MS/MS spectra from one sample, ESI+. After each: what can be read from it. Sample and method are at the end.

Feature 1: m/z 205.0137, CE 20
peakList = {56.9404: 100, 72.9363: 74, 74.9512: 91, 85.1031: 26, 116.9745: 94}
Reads as inorganic or metal-containing ion. Estimated probability 0.65. RT = 23.6 min

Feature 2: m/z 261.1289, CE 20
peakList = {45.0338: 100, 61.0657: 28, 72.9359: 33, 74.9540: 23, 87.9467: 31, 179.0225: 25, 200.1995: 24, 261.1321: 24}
Composition C10H22NaO6+; not identified further. Another ion of the same compound would help confirm this. RT = 23.6 min

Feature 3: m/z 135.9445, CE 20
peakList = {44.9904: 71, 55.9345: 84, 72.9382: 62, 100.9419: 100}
Reads as inorganic or metal-containing ion. Estimated probability 0.65. RT = 23.7 min

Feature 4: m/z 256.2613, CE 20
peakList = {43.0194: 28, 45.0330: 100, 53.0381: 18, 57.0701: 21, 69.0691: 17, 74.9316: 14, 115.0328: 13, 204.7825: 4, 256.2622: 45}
By mass alone: 69.0691 C5H9+, 53.0381 C4H5+, 45.0330 C2H5O+. No confident formula. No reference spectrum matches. RT = 23.8 min

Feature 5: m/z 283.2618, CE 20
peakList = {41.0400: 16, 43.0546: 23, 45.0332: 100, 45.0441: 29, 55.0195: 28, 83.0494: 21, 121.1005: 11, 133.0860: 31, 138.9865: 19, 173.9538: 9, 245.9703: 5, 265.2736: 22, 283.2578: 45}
By mass alone: 83.0494 C5H7O+, 45.0332 C2H5O+, 43.0546 C3H7+. No confident formula. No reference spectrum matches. The spectrum may be mixed. RT = 23.8 min

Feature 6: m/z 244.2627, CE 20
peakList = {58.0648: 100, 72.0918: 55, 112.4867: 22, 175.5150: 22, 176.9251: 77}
Tentative composition C15H34NO+. Some main peaks are unassigned, so the spectrum may be mixed. RT = 23.9 min

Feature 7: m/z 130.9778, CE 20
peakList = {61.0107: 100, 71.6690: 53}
Reads as inorganic or metal-containing ion. A better scan would help confirm this. Estimated probability 0.78. RT = 23.9 min

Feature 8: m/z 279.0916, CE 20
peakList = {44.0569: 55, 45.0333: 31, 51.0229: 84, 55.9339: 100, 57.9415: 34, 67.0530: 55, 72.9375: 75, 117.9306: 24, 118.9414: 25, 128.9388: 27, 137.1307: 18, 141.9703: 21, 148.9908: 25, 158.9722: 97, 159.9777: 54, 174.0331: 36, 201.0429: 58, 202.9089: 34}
By mass alone: 51.0229 C4H3+, 45.0333 C2H5O+. No confident formula. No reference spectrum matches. RT = 23.9 min

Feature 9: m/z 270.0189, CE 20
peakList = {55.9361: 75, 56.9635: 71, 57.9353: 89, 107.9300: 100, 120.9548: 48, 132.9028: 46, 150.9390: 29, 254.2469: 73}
Reads as inorganic or metal-containing ion. Estimated probability 0.65. RT = 24.0 min

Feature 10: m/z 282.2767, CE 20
peakList = {41.0388: (28, "C3H5+"), 43.0172: (100, "C2H3O+"), 45.0340: (83, "C2H5O+"), 53.0377: (37, "C4H5+"), 55.0543: (70, "C4H7+"), 61.0395: 19, 71.0487: (34, "C4H7O+"), 73.0273: 29, 107.0705: 25, 227.1994: 32, 265.2525: (17, "C18H33O+ (NH3 lost)"), 273.8482: 7}
Tentative composition C18H36NO+. A better scan would help confirm this. Estimated probability 0.83. RT = 24.1 min.
Ranked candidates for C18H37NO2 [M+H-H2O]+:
- Palmitoylethanolamide, CCCCCCCCCCCCCCCC(=O)NCCO (20%)
- other (80%)

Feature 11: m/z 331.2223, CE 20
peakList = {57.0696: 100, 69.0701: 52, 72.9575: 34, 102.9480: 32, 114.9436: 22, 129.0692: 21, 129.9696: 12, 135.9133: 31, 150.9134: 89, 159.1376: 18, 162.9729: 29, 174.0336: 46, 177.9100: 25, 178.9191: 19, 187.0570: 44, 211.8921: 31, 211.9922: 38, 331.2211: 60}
By mass alone: 159.1376 C9H19O2+, 129.0692 C10H9+, 69.0701 C5H9+, 57.0696 C4H9+. No confident formula. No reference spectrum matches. RT = 24.1 min

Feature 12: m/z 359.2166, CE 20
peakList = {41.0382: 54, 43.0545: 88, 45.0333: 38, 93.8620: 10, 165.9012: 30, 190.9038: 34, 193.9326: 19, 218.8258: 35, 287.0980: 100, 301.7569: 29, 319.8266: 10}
By mass alone: 45.0333 C2H5O+, 43.0545 C3H7+, 41.0382 C3H5+. No confident formula. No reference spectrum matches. RT = 24.1 min

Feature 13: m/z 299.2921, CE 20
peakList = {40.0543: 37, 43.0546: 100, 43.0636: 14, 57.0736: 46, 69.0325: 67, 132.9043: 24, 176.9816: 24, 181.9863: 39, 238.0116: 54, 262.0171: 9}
Tentative composition C19H39O2+. A better scan would help confirm this. Some main peaks are unassigned, so the spectrum may be mixed. RT = 24.2 min

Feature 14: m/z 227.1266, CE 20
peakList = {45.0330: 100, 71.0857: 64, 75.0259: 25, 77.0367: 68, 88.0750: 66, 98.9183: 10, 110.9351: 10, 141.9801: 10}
Tentative composition C12H19O4+. Possibly formed in the source. Some main peaks are unassigned, so the spectrum may be mixed. RT = 24.3 min

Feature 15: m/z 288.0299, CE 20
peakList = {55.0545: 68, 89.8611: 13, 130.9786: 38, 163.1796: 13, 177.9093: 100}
Reads as inorganic or metal-containing ion. Estimated probability 0.65. RT = 24.3 min

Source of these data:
Sample origin: Homo sapiens
Instrument: Bruker TIMS tof MS
Study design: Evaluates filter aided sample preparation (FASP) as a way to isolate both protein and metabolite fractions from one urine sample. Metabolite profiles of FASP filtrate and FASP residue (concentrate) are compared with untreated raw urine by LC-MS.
Extract: FASP residue (concentrate)
Material: urine
Sample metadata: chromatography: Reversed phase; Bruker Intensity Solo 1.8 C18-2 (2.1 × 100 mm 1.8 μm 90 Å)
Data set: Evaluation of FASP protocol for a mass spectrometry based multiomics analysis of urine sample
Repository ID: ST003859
